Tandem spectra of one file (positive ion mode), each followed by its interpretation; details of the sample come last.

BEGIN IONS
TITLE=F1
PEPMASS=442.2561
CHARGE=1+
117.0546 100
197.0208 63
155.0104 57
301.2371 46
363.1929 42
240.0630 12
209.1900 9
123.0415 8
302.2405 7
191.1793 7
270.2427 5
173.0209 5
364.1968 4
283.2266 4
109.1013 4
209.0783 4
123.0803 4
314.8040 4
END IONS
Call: A weak lead: LPE 14:0;O, C19H40NO8P, [M+H]+. This scan alone may not settle the call. Estimated probability 0.72. Elutes at 347 s.
Peak formulas, by exact mass: 117.0546: C5H9O3+; 155.0104: C3H8O5P+; 173.0209: C3H10O6P+; 191.1793: C14H23+; 197.0208: C5H10O6P+; 209.1900: C14H25O+; 240.0630: C7H15NO6P+; 270.2427: C16H32NO2+ (loss of C3H9O6P); 283.2266: C17H31O3+ (loss of C2H10NO5P); 301.2371: C17H33O4+ (loss of C2H8NO4P); 363.1929: C17H32O6P+ (loss of C2H9NO2)

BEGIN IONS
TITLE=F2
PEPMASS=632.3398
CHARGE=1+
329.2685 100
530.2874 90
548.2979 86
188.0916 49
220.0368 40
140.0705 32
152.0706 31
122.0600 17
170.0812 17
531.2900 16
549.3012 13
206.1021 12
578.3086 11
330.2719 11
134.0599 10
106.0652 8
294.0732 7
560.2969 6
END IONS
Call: Tentative composition C27H55NO13P+. Another ion of the same compound would help confirm this. Estimated probability 0.52. Elutes at 394 s.
Peak formulas, by exact mass: 106.0652: C7H8N+; 122.0600: C7H8NO+; 134.0599: C8H8NO+; 140.0705: C7H10NO2+; 152.0706: C8H10NO2+; 170.0812: C8H12NO3+; 188.0916: C8H14NO4+; 206.1021: C8H16NO5+; 220.0368: C7H11NO5P+; 294.0732: C10H17NO7P+; 329.2685: C19H37O4+; 530.2874: C26H45NO8P+ (loss of CH10O5); 548.2979: C26H47NO9P+ (loss of CH8O4); 560.2969: C27H47NO9P+ (loss of H8O4); 578.3086: C27H49NO10P+ (loss of 3 H2O)

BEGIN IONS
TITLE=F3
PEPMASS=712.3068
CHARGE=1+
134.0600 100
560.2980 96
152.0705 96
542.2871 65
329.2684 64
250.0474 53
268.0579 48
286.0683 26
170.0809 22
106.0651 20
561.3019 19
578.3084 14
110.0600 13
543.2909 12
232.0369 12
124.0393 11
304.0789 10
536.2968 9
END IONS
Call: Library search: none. No formula scored well. Low-mass fragments fit 106.0651 C7H8N+. Elutes at 395 s.

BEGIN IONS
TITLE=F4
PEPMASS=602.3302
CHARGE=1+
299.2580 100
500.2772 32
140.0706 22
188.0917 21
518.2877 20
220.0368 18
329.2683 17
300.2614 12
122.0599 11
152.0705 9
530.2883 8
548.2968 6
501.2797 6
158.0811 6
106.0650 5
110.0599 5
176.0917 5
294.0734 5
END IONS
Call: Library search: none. Formula candidates: C31H49NNaO9+ (95% of fragment height). Low-mass fragments fit 106.0650 C7H8N+. Elutes at 403 s.

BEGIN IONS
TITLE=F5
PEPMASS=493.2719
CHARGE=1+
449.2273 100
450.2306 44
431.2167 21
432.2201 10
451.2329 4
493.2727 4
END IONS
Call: A weak lead: LPE 16:0;O, C21H44NO8P, [M+Na]+. What was isolated is the M+1 isotope of that ion. Estimated probability 0.58. Elutes at 404 s.

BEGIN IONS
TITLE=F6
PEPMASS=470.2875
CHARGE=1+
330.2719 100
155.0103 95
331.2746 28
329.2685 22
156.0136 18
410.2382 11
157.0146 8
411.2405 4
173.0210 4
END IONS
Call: Ion formula C21H45NO8P+; adduct and structure open. Elutes at 407 s.

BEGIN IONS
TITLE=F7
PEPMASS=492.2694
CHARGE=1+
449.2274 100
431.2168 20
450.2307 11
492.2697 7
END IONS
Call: A weak lead: LPE 16:0;O, C21H44NO8P, [M+Na]+. Estimated probability 0.50. Elutes at 409 s.
Peak formulas, by exact mass: 431.2168: C19H37NaO7P+ (loss of C2H7NO); 449.2274: C19H39NaO8P+ (loss of C2H5N); 492.2697: C21H44NNaO8P+ precursor

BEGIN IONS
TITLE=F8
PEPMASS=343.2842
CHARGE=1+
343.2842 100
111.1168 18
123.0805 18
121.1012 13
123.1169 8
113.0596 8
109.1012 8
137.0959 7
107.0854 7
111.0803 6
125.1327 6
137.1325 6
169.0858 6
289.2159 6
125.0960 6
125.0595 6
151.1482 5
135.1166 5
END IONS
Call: Tentative composition C20H39O4+. Estimated probability 0.82. Elutes at 418 s.
Peak formulas, by exact mass: 107.0854: C8H11+; 109.1012: C8H13+; 111.0803: C7H11O+; 111.1168: C8H15+; 113.0596: C6H9O2+; 121.1012: C9H13+; 123.1169: C9H15+; 125.0595: C7H9O2+; 125.0960: C8H13O+; 125.1327: C9H17+; 135.1166: C10H15+; 137.0959: C9H13O+; 137.1325: C10H17+; 151.1482: C11H19+ (loss of C9H20O4); 169.0858: C9H13O3+ (loss of C11H26O); 343.2842: C20H39O4+ precursor

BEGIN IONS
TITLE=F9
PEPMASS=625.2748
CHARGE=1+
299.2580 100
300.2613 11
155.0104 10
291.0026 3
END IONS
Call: Tentative composition C24H51O14P2+. Estimated probability 0.88. Elutes at 420 s.
Peak formulas, by exact mass: 155.0104: C3H8O5P+; 299.2580: C18H35O3+

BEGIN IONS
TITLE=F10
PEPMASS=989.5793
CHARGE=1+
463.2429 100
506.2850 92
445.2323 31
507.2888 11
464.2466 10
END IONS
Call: Tentative composition C54H85O16+. This scan alone may not settle the call. Estimated probability 0.70. Elutes at 421 s.
Peak formulas, by exact mass: 463.2429: C36H31+; 506.2850: C28H42O8+•

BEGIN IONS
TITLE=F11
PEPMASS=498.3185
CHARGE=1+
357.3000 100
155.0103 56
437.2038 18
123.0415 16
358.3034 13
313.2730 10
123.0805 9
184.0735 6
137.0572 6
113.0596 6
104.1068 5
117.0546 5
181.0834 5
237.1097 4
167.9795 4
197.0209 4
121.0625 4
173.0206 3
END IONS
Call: Tentative composition C23H49NO8P+. Estimated probability 0.73. Elutes at 436 s.
Peak formulas, by exact mass: 104.1068: C5H14NO+; 113.0596: C6H9O2+; 117.0546: C5H9O3+; 155.0103: C3H8O5P+; 184.0735: C5H15NO4P+; 313.2730: C19H37O3+ (loss of C4H12NO5P); 357.3000: C21H41O4+ (loss of C2H8NO4P)

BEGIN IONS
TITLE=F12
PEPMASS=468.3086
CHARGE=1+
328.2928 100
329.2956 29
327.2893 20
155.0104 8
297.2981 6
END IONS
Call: Ion formula C22H47NO7P+; adduct and structure open. Elutes at 444 s.

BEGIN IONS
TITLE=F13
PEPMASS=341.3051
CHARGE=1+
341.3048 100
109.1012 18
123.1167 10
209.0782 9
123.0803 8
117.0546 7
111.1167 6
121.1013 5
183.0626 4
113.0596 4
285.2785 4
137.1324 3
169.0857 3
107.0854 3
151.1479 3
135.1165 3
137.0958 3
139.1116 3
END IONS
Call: Tentative composition C21H41O3+. Estimated probability 0.78. Elutes at 450 s.
Peak formulas, by exact mass: 107.0854: C8H11+; 109.1012: C8H13+; 111.1167: C8H15+; 113.0596: C6H9O2+; 117.0546: C5H9O3+; 121.1013: C9H13+; 123.1167: C9H15+; 135.1165: C10H15+; 137.0958: C9H13O+; 137.1324: C10H17+; 139.1116: C9H15O+; 151.1479: C11H19+ (loss of C10H22O3); 285.2785: C18H37O2+ (loss of C3H4O); 341.3048: C21H41O3+ precursor

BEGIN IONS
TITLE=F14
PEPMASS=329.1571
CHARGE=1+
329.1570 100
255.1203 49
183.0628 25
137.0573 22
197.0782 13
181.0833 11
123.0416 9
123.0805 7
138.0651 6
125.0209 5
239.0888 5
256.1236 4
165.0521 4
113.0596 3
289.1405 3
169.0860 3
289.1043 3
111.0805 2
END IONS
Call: Likely formula C14H26O7 ([M+Na]+, ion C14H26NaO7+). Estimated probability 0.79. Elutes at 507 s.
Peak formulas, by exact mass: 111.0805: C7H11O+; 113.0596: C6H9O2+; 125.0209: C4H6NaO3+; 137.0573: C6H10NaO2+ (loss of C8H16O5); 165.0521: C7H10NaO3+ (loss of C7H16O4); 169.0860: C9H13O3+ (loss of C5H13NaO4); 181.0833: C8H14NaO3+ (loss of C6H12O4); 183.0628: C7H12NaO4+ (loss of C7H14O3); 197.0782: C8H14NaO4+ (loss of C6H12O3); 239.0888: C10H16NaO5+ (loss of C4H10O2); 255.1203: C11H20NaO5+ (loss of C3H6O2); 329.1570: C14H26NaO7+ precursor

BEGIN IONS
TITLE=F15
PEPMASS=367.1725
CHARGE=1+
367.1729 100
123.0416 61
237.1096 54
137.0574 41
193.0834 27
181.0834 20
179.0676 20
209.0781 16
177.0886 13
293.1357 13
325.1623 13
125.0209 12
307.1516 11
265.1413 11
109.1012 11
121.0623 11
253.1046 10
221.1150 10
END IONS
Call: Likely formula C17H28O7 ([M+Na]+, ion C17H28NaO7+). This scan alone may not settle the call. Estimated probability 0.74. Elutes at 507 s.
Peak formulas, by exact mass: 109.1012: C8H13+; 121.0623: C6H10NaO+; 125.0209: C4H6NaO3+; 137.0574: C6H10NaO2+; 177.0886: C9H14NaO2+ (loss of C8H14O5); 179.0676: C8H12NaO3+ (loss of C9H16O4); 181.0834: C8H14NaO3+ (loss of C9H14O4); 193.0834: C9H14NaO3+ (loss of C8H14O4); 209.0781: C9H14NaO4+ (loss of C8H14O3); 221.1150: C11H18NaO3+ (loss of C6H10O4); 237.1096: C11H18NaO4+ (loss of C6H10O3); 253.1046: C11H18NaO5+ (loss of C6H10O2); 265.1413: C13H22NaO4+ (loss of C4H6O3); 293.1357: C14H22NaO5+ (loss of C3H6O2); 307.1516: C15H24NaO5+ (loss of C2H4O2); 325.1623: C15H26NaO6+ (loss of C2H2O); 367.1729: C17H28NaO7+ precursor

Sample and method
Organism or sample type: Streptomyces sp.
Mass spectrometer: Q Exactive
Preparation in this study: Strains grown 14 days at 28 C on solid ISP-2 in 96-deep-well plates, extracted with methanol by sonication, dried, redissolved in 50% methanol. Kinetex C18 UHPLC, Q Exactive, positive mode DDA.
Time: 14 days
Medium: ISP-2 agar
Method: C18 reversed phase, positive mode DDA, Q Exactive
Material: culture extract
Extract: methanol
Dataset: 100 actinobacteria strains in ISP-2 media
